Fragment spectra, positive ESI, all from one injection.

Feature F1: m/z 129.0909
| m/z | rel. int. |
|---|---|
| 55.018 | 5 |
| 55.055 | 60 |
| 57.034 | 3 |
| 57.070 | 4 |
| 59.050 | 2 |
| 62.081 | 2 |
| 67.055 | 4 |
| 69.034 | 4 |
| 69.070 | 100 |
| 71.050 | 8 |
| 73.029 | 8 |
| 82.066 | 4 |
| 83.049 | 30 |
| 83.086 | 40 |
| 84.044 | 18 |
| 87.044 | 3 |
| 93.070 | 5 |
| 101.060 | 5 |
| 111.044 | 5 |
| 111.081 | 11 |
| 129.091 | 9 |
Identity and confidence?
Ion C7H13O2+, likely [M+H]+ of C7H12O2; structure open. Estimated probability 0.88. Retention 0.5 min.
Fragment ions: 55.018 = C3H3O+ (C4H10O lost); 55.055 = C4H7+ (C3H6O2 lost); 69.034 = C4H5O+ (C3H8O lost); 69.070 = C5H9+ (C2H4O2 lost); 71.050 = C4H7O+ (C3H6O lost); 73.029 = C3H5O2+ (C4H8 lost); 83.049 = C5H7O+ (C2H6O lost); 83.086 = C6H11+ (CH2O2 lost); 93.070 = C7H9+ (2 H2O lost); 101.060 = C5H9O2+ (C2H4 lost); 111.081 = C7H11O+ (H2O lost); 129.091 = C7H13O2+ precursor

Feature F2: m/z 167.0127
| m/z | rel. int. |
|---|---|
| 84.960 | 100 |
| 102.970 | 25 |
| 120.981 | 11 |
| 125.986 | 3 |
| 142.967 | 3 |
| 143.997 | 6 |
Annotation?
Likely inorganic or metal-containing ion. Estimated probability 0.80. Retention 0.6 min.

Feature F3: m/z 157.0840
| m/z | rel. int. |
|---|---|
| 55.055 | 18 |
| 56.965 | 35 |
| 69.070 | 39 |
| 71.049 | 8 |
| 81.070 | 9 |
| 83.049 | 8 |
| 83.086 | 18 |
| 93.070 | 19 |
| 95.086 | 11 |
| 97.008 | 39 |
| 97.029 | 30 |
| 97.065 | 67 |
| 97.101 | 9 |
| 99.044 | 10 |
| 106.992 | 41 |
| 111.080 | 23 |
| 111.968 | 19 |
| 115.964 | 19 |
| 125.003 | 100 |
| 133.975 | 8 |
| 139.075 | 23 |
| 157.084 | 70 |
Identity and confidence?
Ion formula probably C6H14NaO3+. Retention 0.6 min.

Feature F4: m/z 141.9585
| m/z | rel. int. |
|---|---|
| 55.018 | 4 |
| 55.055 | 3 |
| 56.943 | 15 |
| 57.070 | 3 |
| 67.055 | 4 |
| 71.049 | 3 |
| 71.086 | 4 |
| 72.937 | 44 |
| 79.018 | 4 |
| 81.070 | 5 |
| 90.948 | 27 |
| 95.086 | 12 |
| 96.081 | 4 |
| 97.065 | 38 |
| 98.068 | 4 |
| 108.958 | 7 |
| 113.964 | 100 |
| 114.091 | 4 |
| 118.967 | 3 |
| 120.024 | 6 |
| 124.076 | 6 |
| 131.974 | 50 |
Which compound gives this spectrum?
Probably not a sample metabolite as such: iron adduct ion, FeC3H4NO2+. Estimated probability 0.97. Retention 0.6 min.

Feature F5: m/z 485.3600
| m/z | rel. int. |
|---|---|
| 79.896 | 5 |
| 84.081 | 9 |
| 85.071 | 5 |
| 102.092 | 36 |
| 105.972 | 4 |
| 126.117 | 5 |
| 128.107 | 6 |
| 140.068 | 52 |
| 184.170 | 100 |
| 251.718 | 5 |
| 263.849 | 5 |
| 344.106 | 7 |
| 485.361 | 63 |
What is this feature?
Tentatively CC1(C)CC(OC(=O)CCC(=O)OC2CC(C)(C)N(CCO)C(C)(C)C2)CC(C)(C)N1CCO (C26H48N2O6, [M+H]+). A better scan would help confirm this. Estimated probability 0.53. Retention 0.6 min.
Fragment ions: 84.081 = C5H10N+; 102.092 = C5H12NO+; 128.107 = C7H14NO+; 184.170 = C11H22NO+; 485.361 = C26H49N2O6+ precursor
Candidates for C26H48N2O6 [M+H]+, with the chance of each: CC1(C)CC(OC(=O)CCC(=O)OC2CC(C)(C)N(CCO)C(C)(C)C2)CC(C)(C)N1CCO (53%); CCON1C(C)(C)CC(OC(=O)CCC(=O)OC2CC(C)(C)N(OCC)C(C)(C)C2)CC1(C)C (4%); not listed (43%)

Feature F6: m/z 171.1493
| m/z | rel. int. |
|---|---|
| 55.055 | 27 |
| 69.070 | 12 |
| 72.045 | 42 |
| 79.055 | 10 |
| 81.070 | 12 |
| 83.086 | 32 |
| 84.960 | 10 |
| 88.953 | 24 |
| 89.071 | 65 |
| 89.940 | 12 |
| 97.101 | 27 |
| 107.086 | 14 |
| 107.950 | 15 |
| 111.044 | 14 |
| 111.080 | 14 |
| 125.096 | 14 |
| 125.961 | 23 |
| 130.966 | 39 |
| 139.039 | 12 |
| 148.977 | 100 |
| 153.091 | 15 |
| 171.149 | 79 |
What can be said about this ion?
Ion formula probably C9H19N2O+. Estimated probability 0.88. Retention 0.6 min.
Fragment ions: 55.055 = C4H7+; 69.070 = C5H9+; 72.045 = C3H6NO+ (C6H13N lost); 79.055 = C6H7+ (C3H12N2O lost); 81.070 = C6H9+ (C3H10N2O lost); 83.086 = C6H11+ (C3H8N2O lost); 89.071 = C3H9N2O+ (C6H10 lost); 97.101 = C7H13+ (C2H6N2O lost); 107.086 = C8H11+ (CH8N2O lost); 111.080 = C7H11O+ (C2H8N2 lost); 125.096 = C8H13O+ (CH6N2 lost); 171.149 = C9H19N2O+ precursor

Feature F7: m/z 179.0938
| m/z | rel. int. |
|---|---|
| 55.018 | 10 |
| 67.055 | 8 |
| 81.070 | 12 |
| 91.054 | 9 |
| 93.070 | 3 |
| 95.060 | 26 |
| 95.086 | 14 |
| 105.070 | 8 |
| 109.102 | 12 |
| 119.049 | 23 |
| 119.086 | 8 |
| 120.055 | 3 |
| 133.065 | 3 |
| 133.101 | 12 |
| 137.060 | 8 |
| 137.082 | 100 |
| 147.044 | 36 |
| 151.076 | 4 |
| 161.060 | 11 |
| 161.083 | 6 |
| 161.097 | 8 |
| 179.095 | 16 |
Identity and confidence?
Ion formula probably C8H11N4O+. A better scan would help confirm this. Estimated probability 0.68. Retention 0.3 min.
Fragment ions: 55.018 = C3H3O+; 67.055 = C5H7+; 81.070 = C6H9+ (C2H2N4O lost); 95.060 = C5H7N2+ (C3H4N2O lost); 137.082 = C6H9N4+ (C2H2O lost); 161.060 = C8H7N3O+•; 161.083 = C8H9N4+ (H2O lost)

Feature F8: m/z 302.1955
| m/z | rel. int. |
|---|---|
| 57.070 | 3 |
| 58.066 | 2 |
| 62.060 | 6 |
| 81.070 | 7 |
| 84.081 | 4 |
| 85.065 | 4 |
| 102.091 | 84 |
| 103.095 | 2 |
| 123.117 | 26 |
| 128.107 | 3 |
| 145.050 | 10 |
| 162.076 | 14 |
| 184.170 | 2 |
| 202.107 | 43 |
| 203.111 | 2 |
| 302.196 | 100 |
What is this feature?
[M+H]+ of C15H27NO5; a weak lead is CC1(C)CC(OC(=O)CCC(=O)O)CC(C)(C)N1CCO or something close to it. Estimated probability 0.51. Retention 0.6 min.
Fragment ions: 62.060 = C2H8NO+; 81.070 = C6H9+; 84.081 = C5H10N+; 85.065 = C5H9O+; 102.091 = C5H12NO+; 123.117 = C9H15+; 128.107 = C7H14NO+; 145.050 = C6H9O4+; 162.076 = C6H12NO4+; 202.107 = C9H16NO4+; 302.196 = C15H28NO5+ precursor
Candidates for C15H27NO5 [M+H]+, with the chance of each: CC1(C)CC(O)CC(C)(C)N1CCOC(=O)CCC(=O)O (30%); CC1(C)CC(OC(=O)CCC(=O)O)CC(C)(C)N1CCO (30%); not listed (40%)

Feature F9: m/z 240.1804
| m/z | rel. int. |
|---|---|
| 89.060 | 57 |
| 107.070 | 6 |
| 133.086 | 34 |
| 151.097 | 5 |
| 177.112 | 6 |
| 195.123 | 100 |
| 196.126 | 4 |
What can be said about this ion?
[M+NH4]+ of C10H22O5, probably 3,6,9,12-Tetraoxatetradecan-1-ol, CCOCCOCCOCCOCCO. Likely class: Organooxygen compounds. Estimated probability 0.73. Retention 0.6 min.
Fragment ions: 89.060 = C4H9O2+; 107.070 = C4H11O3+ (piece *OCCOCCO); 151.097 = C6H15O4+ (piece *OCCOCCOCCO); 177.112 = C8H17O4+ (C2H9NO lost); 195.123 = C8H19O5+ (C2H7N lost)
Candidates for C10H22O5 [M+NH4]+, with the chance of each: 3,6,9,12-Tetraoxatetradecan-1-ol, CCOCCOCCOCCOCCO (73%); not listed (27%)

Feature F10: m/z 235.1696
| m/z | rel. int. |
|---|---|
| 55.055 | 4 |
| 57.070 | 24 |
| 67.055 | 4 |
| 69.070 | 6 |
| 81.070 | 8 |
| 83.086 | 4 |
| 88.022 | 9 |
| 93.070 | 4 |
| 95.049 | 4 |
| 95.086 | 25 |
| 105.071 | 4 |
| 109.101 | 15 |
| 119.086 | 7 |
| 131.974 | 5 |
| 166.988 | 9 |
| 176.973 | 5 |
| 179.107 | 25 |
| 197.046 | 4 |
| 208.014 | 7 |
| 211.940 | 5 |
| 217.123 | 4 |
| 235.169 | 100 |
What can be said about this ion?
Ion C15H23O2+, likely [M+H]+ of C15H22O2; structure open. Estimated probability 0.82. Retention 0.5 min.
Fragment ions: 55.055 = C4H7+; 57.070 = C4H9+; 67.055 = C5H7+; 69.070 = C5H9+; 81.070 = C6H9+; 83.086 = C6H11+; 93.070 = C7H9+; 95.049 = C6H7O+; 95.086 = C7H11+; 105.071 = C8H9+; 109.101 = C8H13+; 119.086 = C9H11+; 179.107 = C11H15O2+ (C4H8 lost); 235.169 = C15H23O2+ precursor

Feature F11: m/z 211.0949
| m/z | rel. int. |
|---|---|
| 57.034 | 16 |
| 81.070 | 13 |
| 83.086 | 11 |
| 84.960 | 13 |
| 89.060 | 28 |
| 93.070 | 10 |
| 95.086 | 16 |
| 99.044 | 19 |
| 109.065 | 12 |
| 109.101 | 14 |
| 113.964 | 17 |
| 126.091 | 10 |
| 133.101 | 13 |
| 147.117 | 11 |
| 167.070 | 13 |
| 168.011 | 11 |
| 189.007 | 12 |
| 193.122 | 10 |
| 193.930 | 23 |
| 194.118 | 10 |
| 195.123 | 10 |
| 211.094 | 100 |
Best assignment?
Small ions: 133.101 C10H13+, 109.101 C8H13+, 95.086 C7H11+, 93.070 C7H9+, 89.060 C4H9O2+, 83.086 C6H11+, 81.070 C6H9+, 57.034 C3H5O+. Retention 0.6 min.

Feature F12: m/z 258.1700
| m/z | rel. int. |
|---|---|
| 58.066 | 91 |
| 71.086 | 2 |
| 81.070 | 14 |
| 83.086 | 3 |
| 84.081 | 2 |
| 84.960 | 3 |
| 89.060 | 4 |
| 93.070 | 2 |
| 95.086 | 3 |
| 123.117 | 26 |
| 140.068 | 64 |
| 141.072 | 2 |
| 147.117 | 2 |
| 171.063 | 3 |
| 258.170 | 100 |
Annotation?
Ion C13H24NO4+, likely [M+H]+ of C13H23NO4; structure open. Estimated probability 0.87. Retention 0.7 min.
Fragment ions: 58.066 = C3H8N+; 81.070 = C6H9+; 89.060 = C4H9O2+; 123.117 = C9H15+; 258.170 = C13H24NO4+ precursor
Candidates for C13H23NO4 [M+H]+, with the chance of each: 4-oxo-4-(2,2,6,6-tetramethylpiperidin-4-yl)oxybutanoic acid, CC1(C)CC(OC(=O)CCC(=O)O)CC(C)(C)N1 (45%); COC(=O)CC(=O)OC1CC(C)(C)NC(C)(C)C1 (8%); not listed (47%)

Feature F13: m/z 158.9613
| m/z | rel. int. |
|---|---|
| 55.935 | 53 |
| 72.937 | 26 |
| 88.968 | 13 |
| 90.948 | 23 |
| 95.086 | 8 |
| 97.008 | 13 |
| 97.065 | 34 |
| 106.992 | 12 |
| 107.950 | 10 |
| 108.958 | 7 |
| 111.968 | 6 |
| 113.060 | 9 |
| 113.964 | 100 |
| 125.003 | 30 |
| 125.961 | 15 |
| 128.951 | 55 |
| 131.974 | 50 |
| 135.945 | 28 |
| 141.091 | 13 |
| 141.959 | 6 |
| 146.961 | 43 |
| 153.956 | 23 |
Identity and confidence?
Likely inorganic or metal-containing ion. Estimated probability 0.80. Retention 0.6 min.

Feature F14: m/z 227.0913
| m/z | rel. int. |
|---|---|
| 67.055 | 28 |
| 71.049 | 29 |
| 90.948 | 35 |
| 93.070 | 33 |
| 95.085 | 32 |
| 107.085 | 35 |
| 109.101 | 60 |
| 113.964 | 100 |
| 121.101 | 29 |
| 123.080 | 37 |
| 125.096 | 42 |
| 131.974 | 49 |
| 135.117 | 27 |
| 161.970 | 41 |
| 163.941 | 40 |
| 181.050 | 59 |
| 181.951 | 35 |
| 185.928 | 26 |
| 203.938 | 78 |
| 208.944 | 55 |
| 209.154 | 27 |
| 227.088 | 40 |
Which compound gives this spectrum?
Ion formula probably C11H15O5+. A better scan would help confirm this. Retention 0.6 min.

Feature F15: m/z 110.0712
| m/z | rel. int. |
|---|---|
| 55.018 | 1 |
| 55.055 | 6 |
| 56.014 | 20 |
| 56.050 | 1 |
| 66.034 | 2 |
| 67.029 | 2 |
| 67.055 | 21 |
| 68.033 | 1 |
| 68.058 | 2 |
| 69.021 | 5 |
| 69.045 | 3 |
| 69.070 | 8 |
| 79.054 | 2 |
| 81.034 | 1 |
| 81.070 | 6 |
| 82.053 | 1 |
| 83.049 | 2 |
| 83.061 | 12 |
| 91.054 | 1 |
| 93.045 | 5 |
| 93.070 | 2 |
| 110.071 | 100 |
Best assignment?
Ion C5H8N3+, likely [M+H]+ of C5H7N3; structure open. Retention 0.3 min.

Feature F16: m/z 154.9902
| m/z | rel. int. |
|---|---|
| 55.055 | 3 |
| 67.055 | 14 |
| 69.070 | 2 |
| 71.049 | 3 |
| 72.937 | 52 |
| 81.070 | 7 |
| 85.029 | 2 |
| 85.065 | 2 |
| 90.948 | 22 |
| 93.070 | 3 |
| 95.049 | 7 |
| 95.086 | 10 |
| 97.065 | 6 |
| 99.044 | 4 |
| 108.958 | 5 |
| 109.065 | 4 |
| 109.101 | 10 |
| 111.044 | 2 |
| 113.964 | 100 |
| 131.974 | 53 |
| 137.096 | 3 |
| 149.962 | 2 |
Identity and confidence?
Likely inorganic or metal-containing ion. Estimated probability 0.80. Retention 0.6 min.

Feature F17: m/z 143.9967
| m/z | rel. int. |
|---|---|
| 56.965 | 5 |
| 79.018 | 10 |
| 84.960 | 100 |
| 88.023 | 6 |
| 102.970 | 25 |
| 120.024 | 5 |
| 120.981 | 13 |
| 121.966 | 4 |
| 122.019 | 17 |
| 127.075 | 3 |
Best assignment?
Likely inorganic or metal-containing ion. Estimated probability 0.80. Retention 0.6 min.

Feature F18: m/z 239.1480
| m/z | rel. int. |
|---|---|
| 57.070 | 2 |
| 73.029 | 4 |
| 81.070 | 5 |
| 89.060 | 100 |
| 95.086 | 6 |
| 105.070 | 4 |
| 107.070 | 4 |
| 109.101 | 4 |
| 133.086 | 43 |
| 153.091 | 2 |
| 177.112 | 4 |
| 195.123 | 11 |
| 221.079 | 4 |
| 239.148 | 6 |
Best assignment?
[M+H]+ of C10H22O6, probably pentaethylene glycol, OCCOCCOCCOCCOCCO. Likely class: Organooxygen compounds. Estimated probability 0.86. Retention 0.7 min.
Fragment ions: 81.070 = C6H9+; 89.060 = C4H9O2+ (piece *CCOCCO); 95.086 = C7H11+; 107.070 = C4H11O3+ (piece *OCCOCCO); 133.086 = C6H13O3+ (piece *CCOCCOCCO); 195.123 = C8H19O5+ (C2H4O lost); 239.148 = C10H23O6+ precursor
Candidates for C10H22O6 [M+H]+, with the chance of each: pentaethylene glycol, OCCOCCOCCOCCOCCO (86%); not listed (14%)

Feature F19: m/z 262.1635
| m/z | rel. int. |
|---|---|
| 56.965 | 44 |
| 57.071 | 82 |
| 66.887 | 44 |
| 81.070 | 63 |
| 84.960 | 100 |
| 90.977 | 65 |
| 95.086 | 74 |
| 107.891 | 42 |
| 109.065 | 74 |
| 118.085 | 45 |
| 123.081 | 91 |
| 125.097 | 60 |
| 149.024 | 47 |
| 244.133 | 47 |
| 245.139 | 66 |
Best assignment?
Ion formula probably C12H24NO5+. A better scan would help confirm this. Estimated probability 0.73. Retention 0.6 min.
Fragment ions: 57.071 = C4H9+; 81.070 = C6H9+; 95.086 = C7H11+; 109.065 = C7H9O+; 123.081 = C8H11O+; 125.097 = C8H13O+; 245.139 = C12H21O5+ (NH3 lost)

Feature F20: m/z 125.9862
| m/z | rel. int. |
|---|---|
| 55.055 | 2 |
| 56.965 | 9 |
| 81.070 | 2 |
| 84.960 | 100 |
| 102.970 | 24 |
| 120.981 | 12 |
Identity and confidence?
Probably not a sample metabolite as such: calcium adduct ion, CaC3H4NO2+. Estimated probability 0.65. Retention 0.6 min.

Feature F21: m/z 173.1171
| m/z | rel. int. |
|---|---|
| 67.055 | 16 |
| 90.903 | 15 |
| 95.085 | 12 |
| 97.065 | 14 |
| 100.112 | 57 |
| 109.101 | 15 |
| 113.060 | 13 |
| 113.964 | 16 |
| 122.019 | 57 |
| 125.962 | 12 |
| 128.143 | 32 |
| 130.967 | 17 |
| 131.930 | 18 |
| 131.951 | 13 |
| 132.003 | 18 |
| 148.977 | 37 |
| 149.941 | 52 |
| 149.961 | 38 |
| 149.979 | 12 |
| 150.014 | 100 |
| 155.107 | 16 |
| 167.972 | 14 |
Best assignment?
Ion formula probably C9H17O3+. A better scan would help confirm this. Much of the strong signal is not assigned to this ion. Retention 0.6 min.

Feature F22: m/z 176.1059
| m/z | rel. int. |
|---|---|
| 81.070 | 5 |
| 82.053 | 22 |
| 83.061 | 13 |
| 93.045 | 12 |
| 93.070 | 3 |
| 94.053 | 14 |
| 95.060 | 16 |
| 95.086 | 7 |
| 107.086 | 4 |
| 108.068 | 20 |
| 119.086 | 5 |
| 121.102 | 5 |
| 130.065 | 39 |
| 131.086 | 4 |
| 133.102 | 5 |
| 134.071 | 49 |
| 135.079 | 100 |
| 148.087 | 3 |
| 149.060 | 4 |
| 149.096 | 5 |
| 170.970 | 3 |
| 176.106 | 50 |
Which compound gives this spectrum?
Ion formula probably C9H15NNaO+. Another ion of the same compound would help confirm this. Estimated probability 0.59. Retention 0.3 min.
Fragment ions: 81.070 = C6H9+ (C3H6NNaO lost); 95.086 = C7H11+ (C2H4NNaO lost); 107.086 = C8H11+ (CH4NNaO lost); 119.086 = C9H11+ (H4NNaO lost); 135.079 = C7H12NaO+ (C2H3N lost); 176.106 = C9H15NNaO+ precursor

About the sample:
Species: Homo sapiens
MS platform: Q Exactive
Method: C18 positive ESI, Q Exactive
Dataset: Amerindians UrbanizationGradient
